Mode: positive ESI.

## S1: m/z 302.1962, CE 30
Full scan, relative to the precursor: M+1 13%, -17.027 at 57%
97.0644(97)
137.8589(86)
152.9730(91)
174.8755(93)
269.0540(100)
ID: Tentative composition C15H28NO5+. This scan alone may not settle the call. Some main peaks are unassigned, so the spectrum may be mixed. It comes off at 324 s.

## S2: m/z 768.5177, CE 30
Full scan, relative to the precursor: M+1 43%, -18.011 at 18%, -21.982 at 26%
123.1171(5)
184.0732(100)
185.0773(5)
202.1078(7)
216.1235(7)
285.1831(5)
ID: Probably PC 34:5;O, C42H74NO9P, as [M+H]+. (p = 0.81). It comes off at 323 s.
Fragment ions: 123.1171 C9H15+; 184.0732 C5H15NO4P+; 202.1078 C9H16NO4+; 216.1235 C10H18NO4+

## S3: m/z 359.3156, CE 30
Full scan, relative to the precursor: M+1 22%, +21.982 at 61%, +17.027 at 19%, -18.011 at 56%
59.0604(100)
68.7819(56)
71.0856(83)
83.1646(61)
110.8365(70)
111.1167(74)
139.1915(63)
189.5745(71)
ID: Ion formula C21H43O4+; adduct and structure open. Some main peaks are unassigned, so the spectrum may be mixed. It comes off at 324 s.

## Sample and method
Organism or sample type: Caenorhabditis elegans
Instrument: Thermo Orbitrap ID-X Tribrid
Sample: material: whole worms (day 1 adults); method: positive mode lipidomics, C18; genotype: wild type; medium: NGM plates with OP50, 51 mM NaCl; time: day 1 adult; chromatography: Reversed phase; Thermo Accucore Vanquish C18+ UHPLC (100 x 2.1mm, 1.5um)
Study: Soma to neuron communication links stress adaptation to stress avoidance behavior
